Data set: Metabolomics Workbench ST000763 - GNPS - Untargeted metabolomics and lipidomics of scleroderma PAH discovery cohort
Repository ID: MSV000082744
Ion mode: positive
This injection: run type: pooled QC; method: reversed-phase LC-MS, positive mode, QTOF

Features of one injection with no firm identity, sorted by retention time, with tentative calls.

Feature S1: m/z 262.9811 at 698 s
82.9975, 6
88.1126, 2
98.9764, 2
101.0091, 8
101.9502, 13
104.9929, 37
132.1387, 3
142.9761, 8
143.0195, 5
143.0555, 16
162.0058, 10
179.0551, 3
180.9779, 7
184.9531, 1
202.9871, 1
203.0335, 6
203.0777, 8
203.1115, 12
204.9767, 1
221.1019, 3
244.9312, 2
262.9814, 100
Formula: undetermined. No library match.

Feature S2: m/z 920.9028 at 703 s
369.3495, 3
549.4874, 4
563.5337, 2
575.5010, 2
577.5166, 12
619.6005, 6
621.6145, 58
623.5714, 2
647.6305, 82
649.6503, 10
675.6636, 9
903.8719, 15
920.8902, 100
Formula: undetermined. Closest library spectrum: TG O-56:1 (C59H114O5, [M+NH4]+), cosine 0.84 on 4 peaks; too weak to name it.

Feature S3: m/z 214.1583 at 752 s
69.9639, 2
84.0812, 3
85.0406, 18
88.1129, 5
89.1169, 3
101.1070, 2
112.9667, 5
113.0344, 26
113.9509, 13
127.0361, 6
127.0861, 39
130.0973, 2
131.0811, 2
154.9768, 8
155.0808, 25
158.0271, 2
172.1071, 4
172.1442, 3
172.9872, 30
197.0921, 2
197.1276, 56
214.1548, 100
Low-mass fragments fit 88.1129 C5H14N+, 84.0812 C5H10N+. Formula: undetermined. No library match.

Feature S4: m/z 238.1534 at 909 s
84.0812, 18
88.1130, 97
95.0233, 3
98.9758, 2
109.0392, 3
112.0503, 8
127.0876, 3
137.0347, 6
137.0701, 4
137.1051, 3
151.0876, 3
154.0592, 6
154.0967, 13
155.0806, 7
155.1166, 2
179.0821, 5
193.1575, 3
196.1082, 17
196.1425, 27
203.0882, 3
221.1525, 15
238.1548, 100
Neutral losses: C2H2O to 196.1425, C3H6 to 196.1082. Formula candidates: C12H20N3O2+ 0.63. If C12H20N3O2+: fragments: 196.1082 C9H14N3O2+, 179.0821 C9H11N2O2+, 154.0967 C7H12N3O+, 137.0347 C6H5N2O2+, 112.0503 C4H6N3O+, 88.1130 C5H14N+, 84.0812 C5H10N+. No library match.

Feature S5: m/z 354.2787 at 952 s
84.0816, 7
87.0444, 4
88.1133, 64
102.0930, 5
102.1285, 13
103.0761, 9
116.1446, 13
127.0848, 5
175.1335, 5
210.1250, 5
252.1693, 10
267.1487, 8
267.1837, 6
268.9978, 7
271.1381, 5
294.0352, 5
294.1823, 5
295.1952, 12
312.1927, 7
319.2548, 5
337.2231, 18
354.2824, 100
Low-mass fragments fit 103.0761 C5H11O2+, 102.1285 C6H16N+, 87.0444 C4H7O2+, 84.0816 C5H10N+. Formula: undetermined. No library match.

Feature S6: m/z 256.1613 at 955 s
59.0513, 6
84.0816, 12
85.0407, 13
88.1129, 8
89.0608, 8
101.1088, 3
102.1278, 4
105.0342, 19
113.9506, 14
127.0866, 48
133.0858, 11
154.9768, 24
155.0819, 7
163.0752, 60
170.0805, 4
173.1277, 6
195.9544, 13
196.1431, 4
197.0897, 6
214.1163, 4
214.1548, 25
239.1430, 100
Formula: undetermined. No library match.

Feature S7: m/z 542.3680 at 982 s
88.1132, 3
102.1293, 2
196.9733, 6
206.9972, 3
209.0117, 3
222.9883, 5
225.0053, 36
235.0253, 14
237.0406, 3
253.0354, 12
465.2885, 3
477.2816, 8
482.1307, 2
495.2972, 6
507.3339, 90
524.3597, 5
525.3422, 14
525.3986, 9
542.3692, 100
Neutral losses: NH3 to 525.3422, H2O + NH3 to 507.3339. Formula: undetermined. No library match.

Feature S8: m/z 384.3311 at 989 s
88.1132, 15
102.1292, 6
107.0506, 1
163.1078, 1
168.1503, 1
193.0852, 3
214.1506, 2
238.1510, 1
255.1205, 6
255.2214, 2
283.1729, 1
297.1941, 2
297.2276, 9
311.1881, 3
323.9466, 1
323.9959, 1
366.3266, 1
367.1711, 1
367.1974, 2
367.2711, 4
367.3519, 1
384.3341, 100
Low-mass fragments fit 163.1078 C6H15N2O3+. Formula: undetermined. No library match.

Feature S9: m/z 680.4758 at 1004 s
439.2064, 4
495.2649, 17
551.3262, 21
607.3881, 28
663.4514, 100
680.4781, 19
Likely Tris(2,4-di-tert-butylphenyl)phosphate, CC(C)(C)c1ccc(OP(=O)(Oc2ccc(C(C)(C)C)cc2C(C)(C)C)Oc2ccc(C(C)(C)C)cc2C(C)(C)C)c(C(C)(C)C)c1 (C42H63O4P, [M+NH4]+). Confidence 0.73.
Peak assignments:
- 680.4781: precursor
- 663.4514: C42H64O4P+ (NH3 lost)
- 551.3262: C34H48O4P+
- 495.2649: C30H40O4P+
Chance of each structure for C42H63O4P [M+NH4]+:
- Tris(2,4-di-tert-butylphenyl)phosphate, CC(C)(C)c1ccc(OP(=O)(Oc2ccc(C(C)(C)C)cc2C(C)(C)C)Oc2ccc(C(C)(C)C)cc2C(C)(C)C)c(C(C)(C)C)c1: 73%
- tris(3,5-ditert-butylphenyl) phosphate, CC(C)(C)c1cc(OP(=O)(Oc2cc(C(C)(C)C)cc(C(C)(C)C)c2)Oc2cc(C(C)(C)C)cc(C(C)(C)C)c2)cc(C(C)(C)C)c1: 4%
- not listed: 23%

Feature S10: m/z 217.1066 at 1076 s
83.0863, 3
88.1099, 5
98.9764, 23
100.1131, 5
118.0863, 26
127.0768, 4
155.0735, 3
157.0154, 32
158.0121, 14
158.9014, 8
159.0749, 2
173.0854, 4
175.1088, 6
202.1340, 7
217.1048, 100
Low-mass fragments fit 83.0863 C6H11+. Formula: undetermined. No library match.

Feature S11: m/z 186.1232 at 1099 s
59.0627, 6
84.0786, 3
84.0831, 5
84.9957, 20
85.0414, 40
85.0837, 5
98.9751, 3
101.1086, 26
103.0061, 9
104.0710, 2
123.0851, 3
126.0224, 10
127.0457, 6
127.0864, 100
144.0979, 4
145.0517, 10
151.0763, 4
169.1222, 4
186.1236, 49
Ion formula probably C8H16N3O2+. This spectrum alone may not be enough to confirm it.

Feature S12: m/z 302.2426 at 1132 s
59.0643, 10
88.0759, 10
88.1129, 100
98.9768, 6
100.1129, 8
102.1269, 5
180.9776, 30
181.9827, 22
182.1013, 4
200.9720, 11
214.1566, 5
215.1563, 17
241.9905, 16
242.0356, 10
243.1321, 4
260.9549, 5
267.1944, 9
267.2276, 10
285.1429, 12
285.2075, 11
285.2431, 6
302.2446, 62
Low-mass fragments fit 102.1269 C6H16N+, 100.1129 C6H14N+, 88.1129 C5H14N+, 88.0759 C4H10NO+. Formula: undetermined. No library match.

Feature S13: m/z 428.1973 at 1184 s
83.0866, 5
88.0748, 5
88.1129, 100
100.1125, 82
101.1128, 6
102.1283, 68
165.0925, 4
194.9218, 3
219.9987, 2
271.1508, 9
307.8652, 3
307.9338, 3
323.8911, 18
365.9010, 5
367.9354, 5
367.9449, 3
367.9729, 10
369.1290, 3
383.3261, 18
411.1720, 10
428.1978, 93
Low-mass fragments fit 102.1283 C6H16N+, 100.1125 C6H14N+, 88.1129 C5H14N+. Formula candidates: C23H30N3O3S+ 0.28; C23H27FN3O4+ 0.18. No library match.
